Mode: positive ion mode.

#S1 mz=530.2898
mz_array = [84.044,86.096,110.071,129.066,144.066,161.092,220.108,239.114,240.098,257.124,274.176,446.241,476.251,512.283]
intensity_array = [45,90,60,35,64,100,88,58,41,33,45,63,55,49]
Ion C22H40N7O8+, likely [M+H]+ of C22H39N7O8; structure open. Confidence 0.80. Observed at 1.6 min.
Chance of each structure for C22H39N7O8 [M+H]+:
  COC(=O)C(CCC(N)=O)NC(=O)C(CC(C)C)NC(=O)C(CCC(N)=O)NC(=O)C(N)CCC(N)=O (in silico) (0.13)
  something else (0.87)
Assigned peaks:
  84.044 = C4H6NO+
  86.096 = C5H12N+
  110.071 = C5H8N3+
  129.066 = C5H9N2O2+
  144.066 = C6H10NO3+
  161.092 = C6H13N2O3+
  220.108 = C11H14N3O2+
  512.283 = C22H38N7O7+ (H2O lost)

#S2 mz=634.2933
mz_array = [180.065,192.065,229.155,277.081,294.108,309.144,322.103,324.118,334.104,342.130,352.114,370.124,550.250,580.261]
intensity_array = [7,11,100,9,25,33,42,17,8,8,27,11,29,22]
Precursor loses 3 H2O to 580.261. No confident formula. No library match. Observed at 1.7 min.

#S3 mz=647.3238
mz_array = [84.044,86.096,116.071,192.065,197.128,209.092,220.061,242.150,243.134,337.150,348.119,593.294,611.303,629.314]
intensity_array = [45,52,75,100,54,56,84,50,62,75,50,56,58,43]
Precursor loses H2O to 629.314, 2 H2O to 611.303, 3 H2O to 593.294. By mass alone: 116.071 C5H10NO2+, 86.096 C5H12N+, 84.044 C4H6NO+. Possible markers: 86.096 (leucine or isoleucine immonium), 84.044 (glutamate or glutamine fragment). No confident formula. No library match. Observed at 1.8 min.

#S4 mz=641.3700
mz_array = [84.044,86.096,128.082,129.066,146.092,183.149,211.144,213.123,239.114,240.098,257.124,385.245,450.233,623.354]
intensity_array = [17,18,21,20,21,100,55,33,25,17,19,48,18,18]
By mass alone: 86.096 C5H12N+, 84.044 C4H6NO+. Possible markers: 86.096 (leucine or isoleucine immonium), 84.044 (glutamate or glutamine fragment). No confident formula. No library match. Observed at 1.8 min.

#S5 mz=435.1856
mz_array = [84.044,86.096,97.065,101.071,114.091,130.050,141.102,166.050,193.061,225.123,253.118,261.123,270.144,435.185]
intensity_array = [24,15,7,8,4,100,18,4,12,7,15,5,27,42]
By mass alone: 130.050 C5H8NO3+, 101.071 C4H9N2O+, 86.096 C5H12N+, 84.044 C4H6NO+. Possible markers: 86.096 (leucine or isoleucine immonium), 84.044 (glutamate or glutamine fragment). Tentative formulas, best first: C20H27N4O7+ 0.32. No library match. Observed at 2.0 min.

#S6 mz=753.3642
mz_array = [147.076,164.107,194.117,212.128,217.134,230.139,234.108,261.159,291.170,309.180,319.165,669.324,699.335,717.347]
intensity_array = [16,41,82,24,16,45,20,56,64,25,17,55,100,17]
Precursor loses 2 H2O to 717.347, 3 H2O to 699.335. Tentative formulas, best first: C33H57N2O17+ 0.13. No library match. Observed at 2.3 min.

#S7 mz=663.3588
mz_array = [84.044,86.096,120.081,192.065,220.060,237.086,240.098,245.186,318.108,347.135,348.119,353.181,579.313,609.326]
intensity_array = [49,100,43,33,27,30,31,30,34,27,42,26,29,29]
Precursor loses 3 H2O to 609.326. By mass alone: 120.081 C8H10N+, 86.096 C5H12N+, 84.044 C4H6NO+. Possible markers: 120.081 (phenylalanine immonium), 86.096 (leucine or isoleucine immonium), 84.044 (glutamate or glutamine fragment). No confident formula. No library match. Observed at 2.3 min.

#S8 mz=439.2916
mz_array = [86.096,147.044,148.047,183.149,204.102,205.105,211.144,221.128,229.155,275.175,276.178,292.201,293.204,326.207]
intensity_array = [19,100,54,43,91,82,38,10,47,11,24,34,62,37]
Ion C22H39N4O5+, likely [M+H]+ of C22H38N4O5; structure open. Likely class: Polypeptides. A better scan would help confirm this. Confidence 0.85. Observed at 2.5 min.
Assigned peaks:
  86.096 = C5H12N+
  147.044 = C9H7O2+
  183.149 = C10H19N2O+
  204.102 = C12H14NO2+
  211.144 = C11H19N2O2+
  221.128 = C12H17N2O2+
  229.155 = C11H21N2O3+
  275.175 = C16H23N2O2+
  292.201 = C16H26N3O2+
  326.207 = C16H28N3O4+

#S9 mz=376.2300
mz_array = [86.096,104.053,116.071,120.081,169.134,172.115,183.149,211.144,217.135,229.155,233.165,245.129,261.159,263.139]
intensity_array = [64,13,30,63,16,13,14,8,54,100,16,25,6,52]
Best ion formula, uncertain: C18H34NO7+. The call may need more than this one scan. Some main peaks are unassigned, so the spectrum may be mixed. Observed at 2.6 min.

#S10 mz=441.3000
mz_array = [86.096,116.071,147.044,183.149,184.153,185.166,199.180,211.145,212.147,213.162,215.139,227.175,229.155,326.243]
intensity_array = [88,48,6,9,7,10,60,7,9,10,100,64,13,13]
By mass alone: 116.071 C5H10NO2+, 86.096 C5H12N+. Possible markers: 86.096 (leucine or isoleucine immonium). No confident formula. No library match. Observed at 2.6 min.

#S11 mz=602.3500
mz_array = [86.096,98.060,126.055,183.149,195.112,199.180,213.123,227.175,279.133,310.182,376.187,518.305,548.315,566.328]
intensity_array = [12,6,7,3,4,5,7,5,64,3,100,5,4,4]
Best ion formula, uncertain: C28H49N4O10+. The selected precursor is its M+1 isotope peak. Confidence 0.52. Observed at 2.6 min.

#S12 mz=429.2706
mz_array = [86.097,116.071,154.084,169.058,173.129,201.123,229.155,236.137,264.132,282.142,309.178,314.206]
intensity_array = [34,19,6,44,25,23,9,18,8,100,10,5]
Ion C20H37N4O6+, likely [M+H]+ of C20H36N4O6; structure open. Confidence 0.91. Observed at 2.6 min.
Assigned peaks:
  86.097 = C5H12N+
  116.071 = C5H10NO2+
  173.129 = C8H17N2O2+
  201.123 = C9H17N2O3+
  229.155 = C11H21N2O3+
  309.178 = C11H25N4O6+
  314.206 = C15H28N3O4+

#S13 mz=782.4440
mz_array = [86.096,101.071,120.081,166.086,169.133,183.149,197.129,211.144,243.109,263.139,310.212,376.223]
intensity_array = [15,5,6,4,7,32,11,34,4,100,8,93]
By mass alone: 120.081 C8H10N+, 86.096 C5H12N+. No confident formula. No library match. Observed at 2.6 min.

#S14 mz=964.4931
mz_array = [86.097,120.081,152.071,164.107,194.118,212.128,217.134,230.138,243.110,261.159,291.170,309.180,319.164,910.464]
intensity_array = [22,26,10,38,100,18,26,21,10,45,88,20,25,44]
Precursor loses 3 H2O to 910.464. By mass alone: 120.081 C8H10N+, 86.097 C5H12N+. Possible markers: 120.081 (phenylalanine immonium), 86.097 (leucine or isoleucine immonium). No confident formula. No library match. Observed at 2.7 min.

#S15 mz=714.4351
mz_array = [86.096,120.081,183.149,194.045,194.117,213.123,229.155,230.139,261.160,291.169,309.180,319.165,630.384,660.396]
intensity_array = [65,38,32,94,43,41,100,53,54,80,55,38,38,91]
By mass alone: 120.081 C8H10N+, 86.096 C5H12N+. Possible markers: 120.081 (phenylalanine immonium), 86.096 (leucine or isoleucine immonium). No confident formula. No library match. Observed at 3.0 min.

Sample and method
Organism: Zea mays, Bacillus subtilis
Mass spectrometer: Q-Exactive
Preparation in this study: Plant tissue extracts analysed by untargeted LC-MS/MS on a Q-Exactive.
Time: time point T3
Material: seed
Dataset: Corn Time Laps II
